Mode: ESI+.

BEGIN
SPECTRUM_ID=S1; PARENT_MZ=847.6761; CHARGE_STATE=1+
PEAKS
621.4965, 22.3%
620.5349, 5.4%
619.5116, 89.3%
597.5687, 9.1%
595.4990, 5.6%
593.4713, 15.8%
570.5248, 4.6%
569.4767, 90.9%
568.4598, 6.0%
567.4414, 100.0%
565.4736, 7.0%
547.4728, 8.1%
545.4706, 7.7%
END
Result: Likely formula C53H92O6 ([M+Na]+, ion C53H92NaO6+). A better scan would help confirm this. Estimated probability 0.91. Retention 1580 s.
Assigned peaks: 567.4414 = C37H59O4+ | 547.4728 = C35H63O4+

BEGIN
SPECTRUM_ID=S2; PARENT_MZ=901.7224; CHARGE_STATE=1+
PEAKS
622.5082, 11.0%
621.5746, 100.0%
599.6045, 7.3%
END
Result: Ion formula C57H98NaO6+; adduct and structure open. This ion alone may not settle the call. Retention 1609 s.

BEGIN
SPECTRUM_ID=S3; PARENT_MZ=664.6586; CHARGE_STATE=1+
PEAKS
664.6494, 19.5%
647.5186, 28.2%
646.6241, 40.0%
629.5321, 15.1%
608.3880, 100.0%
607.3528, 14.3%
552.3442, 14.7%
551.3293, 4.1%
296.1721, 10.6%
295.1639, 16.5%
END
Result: Tentative composition C43H86NO3+. A better scan would help confirm this. Some main peaks are unassigned, so the spectrum may be mixed. Retention 1543 s.

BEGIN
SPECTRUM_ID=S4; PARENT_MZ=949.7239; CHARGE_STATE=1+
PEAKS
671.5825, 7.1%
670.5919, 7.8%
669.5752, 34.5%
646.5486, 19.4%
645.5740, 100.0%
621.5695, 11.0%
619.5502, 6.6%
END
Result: Ion formula C61H98NaO6+; adduct and structure open. A better scan would help confirm this. Retention 1591 s.

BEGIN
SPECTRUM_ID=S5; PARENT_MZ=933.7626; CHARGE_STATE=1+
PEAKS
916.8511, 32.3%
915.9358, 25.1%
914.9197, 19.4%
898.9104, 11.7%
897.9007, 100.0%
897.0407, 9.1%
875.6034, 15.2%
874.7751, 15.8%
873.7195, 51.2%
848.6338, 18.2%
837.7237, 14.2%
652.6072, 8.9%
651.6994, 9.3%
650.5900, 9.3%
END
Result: Tentative composition C59H101N2O6+. This ion alone may not settle the call. Retention 1561 s.

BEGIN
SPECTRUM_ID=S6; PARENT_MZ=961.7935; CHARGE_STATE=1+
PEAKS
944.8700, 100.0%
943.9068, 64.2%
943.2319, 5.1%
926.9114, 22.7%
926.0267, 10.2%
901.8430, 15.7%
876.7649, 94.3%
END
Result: Tentative composition C61H105N2O6+. This ion alone may not settle the call. Some main peaks are unassigned, so the spectrum may be mixed. Retention 1603 s.

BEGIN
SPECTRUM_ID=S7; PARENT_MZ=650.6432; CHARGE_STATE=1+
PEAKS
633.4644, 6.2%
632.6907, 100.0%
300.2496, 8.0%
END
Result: Tentative composition C42H84NO3+. Some main peaks are unassigned, so the spectrum may be mixed. Retention 1527 s.

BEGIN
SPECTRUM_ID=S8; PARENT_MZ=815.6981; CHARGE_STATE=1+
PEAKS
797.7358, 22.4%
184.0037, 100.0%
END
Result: Tentative composition C47H96N2O6P+. Retention 1522 s.

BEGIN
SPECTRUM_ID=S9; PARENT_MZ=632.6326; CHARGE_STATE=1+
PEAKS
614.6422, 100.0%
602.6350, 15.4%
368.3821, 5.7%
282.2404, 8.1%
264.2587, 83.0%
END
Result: Ion formula C42H82NO2+; adduct and structure open. A better scan would help confirm this. Some main peaks are unassigned, so the spectrum may be mixed. Retention 1526 s.

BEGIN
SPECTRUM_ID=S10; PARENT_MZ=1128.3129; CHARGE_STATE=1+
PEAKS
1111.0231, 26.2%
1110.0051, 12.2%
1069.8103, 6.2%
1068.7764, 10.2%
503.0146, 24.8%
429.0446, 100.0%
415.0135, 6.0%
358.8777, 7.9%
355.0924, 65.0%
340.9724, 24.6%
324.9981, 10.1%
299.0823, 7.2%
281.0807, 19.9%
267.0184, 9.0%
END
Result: Likely siloxane background ion. A better scan would help confirm this. Estimated probability 0.93. Retention 1535 s.

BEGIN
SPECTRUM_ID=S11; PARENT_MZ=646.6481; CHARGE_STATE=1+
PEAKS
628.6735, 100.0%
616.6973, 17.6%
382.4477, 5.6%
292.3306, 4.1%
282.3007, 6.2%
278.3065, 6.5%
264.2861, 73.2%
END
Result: Tentative composition C43H84NO2+. A better scan would help confirm this. Some main peaks are unassigned, so the spectrum may be mixed. Retention 1542 s.

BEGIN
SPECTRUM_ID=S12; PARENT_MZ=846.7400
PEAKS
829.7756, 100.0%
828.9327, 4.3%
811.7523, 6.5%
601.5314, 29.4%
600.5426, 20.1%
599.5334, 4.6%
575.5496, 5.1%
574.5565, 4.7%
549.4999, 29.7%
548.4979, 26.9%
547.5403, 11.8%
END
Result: Tentative composition C53H98NO6+. The selected precursor is its M+2 isotope peak. Retention 1605 s.

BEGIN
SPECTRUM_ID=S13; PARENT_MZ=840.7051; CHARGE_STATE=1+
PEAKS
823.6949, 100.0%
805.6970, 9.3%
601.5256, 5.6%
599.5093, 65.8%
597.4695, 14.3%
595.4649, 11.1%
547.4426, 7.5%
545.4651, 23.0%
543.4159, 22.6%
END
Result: Tentative composition C53H94NO6+. Some main peaks are unassigned, so the spectrum may be mixed. Retention 1552 s.

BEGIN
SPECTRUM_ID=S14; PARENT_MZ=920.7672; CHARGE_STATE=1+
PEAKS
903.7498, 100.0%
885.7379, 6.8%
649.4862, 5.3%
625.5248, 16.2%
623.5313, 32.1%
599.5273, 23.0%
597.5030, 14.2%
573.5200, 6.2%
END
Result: Ion formula C59H102NO6+; adduct and structure open. Retention 1594 s.

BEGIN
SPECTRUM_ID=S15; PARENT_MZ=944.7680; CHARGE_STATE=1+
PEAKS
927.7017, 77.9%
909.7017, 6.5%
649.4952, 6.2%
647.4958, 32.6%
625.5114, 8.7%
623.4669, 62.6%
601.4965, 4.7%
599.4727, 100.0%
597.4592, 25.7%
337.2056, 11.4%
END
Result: Ion formula C61H102NO6+; adduct and structure open. Retention 1588 s.

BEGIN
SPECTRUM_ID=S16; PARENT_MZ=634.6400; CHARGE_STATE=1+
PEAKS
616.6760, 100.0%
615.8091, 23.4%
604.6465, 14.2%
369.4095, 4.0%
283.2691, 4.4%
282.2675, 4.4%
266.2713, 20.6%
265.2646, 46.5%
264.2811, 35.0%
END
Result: Tentative composition C42H82NO2+. The selected precursor is its M+2 isotope peak. Retention 1518 s.

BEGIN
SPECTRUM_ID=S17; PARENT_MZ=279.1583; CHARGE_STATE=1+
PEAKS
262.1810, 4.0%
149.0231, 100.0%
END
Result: Likely formula C16H22O4 ([M+H]+, ion C16H23O4+). Likely class: Benzene and substituted derivatives. Estimated probability 0.77. Retention 1577 s.
Ranked candidates for C16H22O4 [M+H]+: Dibutyl phthalate, CCCCOC(=O)c1ccccc1C(=O)OCCCC, p=0.27 | Diisobutyl phthalate, CC(C)COC(=O)c1ccccc1C(=O)OCC(C)C, p=0.08 | Octyl hydrogen phthalate, CCCCCCCCOC(=O)c1ccccc1C(=O)O, p=0.07 | other, p=0.58
Assigned peaks: 149.0231 = C8H5O3+

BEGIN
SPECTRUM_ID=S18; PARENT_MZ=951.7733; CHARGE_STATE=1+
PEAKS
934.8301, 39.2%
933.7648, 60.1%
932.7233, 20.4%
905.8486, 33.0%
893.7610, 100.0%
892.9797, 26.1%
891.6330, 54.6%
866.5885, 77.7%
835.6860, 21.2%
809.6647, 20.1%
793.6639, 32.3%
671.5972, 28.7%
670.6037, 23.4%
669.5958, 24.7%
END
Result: Tentative composition C59H103N2O7+. This ion alone may not settle the call. Estimated probability 0.71. Retention 1554 s.
Assigned peaks: 933.7648 = C59H101N2O6+ (loss of H2O) | 893.7610 = C58H101O6+ (loss of CH2N2O) | 835.6860 = C57H89NO3+• | 809.6647 = C52H89O6+ | 793.6639 = C47H89N2O7+ | 671.5972 = C44H79O4+ | 670.6037 = C48H78O+• | 669.5958 = C48H77O+

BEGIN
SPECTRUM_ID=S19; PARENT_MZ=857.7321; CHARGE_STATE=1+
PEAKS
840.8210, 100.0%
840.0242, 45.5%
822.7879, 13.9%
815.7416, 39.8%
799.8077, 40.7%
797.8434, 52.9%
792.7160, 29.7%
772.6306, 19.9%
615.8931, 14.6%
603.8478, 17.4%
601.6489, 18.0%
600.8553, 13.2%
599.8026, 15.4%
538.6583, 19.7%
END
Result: Tentative composition C53H97N2O6+. This ion alone may not settle the call. Retention 1571 s.

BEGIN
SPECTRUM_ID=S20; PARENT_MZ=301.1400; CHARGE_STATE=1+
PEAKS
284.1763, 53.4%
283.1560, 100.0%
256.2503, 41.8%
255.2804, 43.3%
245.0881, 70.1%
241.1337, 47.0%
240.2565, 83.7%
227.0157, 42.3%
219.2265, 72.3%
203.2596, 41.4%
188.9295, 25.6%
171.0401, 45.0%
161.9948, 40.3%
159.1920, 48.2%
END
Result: Tentative composition C16H22NaO4+. A better scan would help confirm this. Some main peaks are unassigned, so the spectrum may be mixed. Retention 1534 s.

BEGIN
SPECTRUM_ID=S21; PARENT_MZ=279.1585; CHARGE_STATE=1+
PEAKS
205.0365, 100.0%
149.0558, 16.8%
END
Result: Ion formula C16H23O4+; adduct and structure open. A better scan would help confirm this. Some main peaks are unassigned, so the spectrum may be mixed. Retention 1514 s.

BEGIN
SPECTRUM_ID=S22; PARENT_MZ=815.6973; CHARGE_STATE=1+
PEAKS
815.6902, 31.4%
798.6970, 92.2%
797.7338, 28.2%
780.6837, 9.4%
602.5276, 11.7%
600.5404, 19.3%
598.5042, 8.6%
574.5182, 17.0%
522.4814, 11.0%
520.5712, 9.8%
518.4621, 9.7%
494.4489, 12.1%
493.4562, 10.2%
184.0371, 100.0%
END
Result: Tentatively the lipid PE-Cer 45:1;O2 (C47H95N2O6P, [M+H]+). Estimated probability 0.65. Retention 1554 s.
Assigned peaks: 815.6902 = C47H96N2O6P+ (precursor) | 602.5276 = C35H73NO4P+ | 184.0371 = C4H11NO5P+

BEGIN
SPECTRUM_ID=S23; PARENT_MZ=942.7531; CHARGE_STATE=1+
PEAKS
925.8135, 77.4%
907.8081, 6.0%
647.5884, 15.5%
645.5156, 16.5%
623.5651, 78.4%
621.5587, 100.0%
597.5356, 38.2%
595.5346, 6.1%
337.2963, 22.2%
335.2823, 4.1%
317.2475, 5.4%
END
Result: Tentative composition C61H100NO6+. A better scan would help confirm this. Estimated probability 0.75. Retention 1566 s.
Assigned peaks: 623.5651 = C42H73NO2+• | 621.5587 = C43H73O2+ | 317.2475 = C21H33O2+

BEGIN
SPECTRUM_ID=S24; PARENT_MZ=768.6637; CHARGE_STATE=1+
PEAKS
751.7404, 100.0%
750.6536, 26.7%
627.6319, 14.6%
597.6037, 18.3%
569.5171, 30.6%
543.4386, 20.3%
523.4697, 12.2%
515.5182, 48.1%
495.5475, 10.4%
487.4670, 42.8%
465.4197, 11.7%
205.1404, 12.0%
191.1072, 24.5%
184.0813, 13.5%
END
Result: Tentative composition C53H86NO2+. A better scan would help confirm this. Retention 1557 s.

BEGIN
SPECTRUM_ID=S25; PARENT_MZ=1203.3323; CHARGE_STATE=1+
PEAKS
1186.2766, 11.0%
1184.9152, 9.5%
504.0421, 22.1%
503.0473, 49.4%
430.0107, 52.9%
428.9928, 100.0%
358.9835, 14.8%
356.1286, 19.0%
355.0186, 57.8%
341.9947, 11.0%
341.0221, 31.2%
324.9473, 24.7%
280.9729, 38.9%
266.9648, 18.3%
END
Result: Likely siloxane background ion. A better scan would help confirm this. Estimated probability 0.93. Retention 1550 s.

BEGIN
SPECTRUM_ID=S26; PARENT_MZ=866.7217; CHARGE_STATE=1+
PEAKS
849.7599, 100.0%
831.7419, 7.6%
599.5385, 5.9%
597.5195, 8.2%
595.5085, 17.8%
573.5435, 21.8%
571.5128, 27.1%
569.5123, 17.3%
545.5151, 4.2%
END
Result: Tentative composition C55H96NO6+. Some main peaks are unassigned, so the spectrum may be mixed. Retention 1559 s.

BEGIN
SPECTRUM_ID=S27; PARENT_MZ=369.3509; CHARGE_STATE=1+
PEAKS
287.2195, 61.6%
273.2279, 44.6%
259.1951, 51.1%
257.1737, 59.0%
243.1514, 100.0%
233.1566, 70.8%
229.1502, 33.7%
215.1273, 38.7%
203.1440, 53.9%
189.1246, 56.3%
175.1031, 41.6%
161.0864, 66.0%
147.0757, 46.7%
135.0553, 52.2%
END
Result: Ion formula C27H45+; adduct and structure open. A better scan would help confirm this. Some main peaks are unassigned, so the spectrum may be mixed. Retention 1515 s.

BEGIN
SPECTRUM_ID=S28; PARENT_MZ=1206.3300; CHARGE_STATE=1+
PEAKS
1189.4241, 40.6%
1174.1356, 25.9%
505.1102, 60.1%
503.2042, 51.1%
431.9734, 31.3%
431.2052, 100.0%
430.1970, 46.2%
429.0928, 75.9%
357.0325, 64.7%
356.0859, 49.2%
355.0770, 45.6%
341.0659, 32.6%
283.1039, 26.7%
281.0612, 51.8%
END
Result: Likely siloxane background ion. A better scan would help confirm this. Estimated probability 0.93. Retention 1553 s.

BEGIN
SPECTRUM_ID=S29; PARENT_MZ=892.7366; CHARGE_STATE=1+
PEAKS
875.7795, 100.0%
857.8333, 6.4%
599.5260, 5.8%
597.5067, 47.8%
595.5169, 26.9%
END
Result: Tentative composition C57H98NO6+. A better scan would help confirm this. Some main peaks are unassigned, so the spectrum may be mixed. Retention 1559 s.

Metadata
Sample origin: Homo sapiens
Instrument: LTQ Velos ETD
Material: blood plasma
Clinical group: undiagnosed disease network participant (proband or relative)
Method: LC-MS/MS lipidomics positive mode
Study: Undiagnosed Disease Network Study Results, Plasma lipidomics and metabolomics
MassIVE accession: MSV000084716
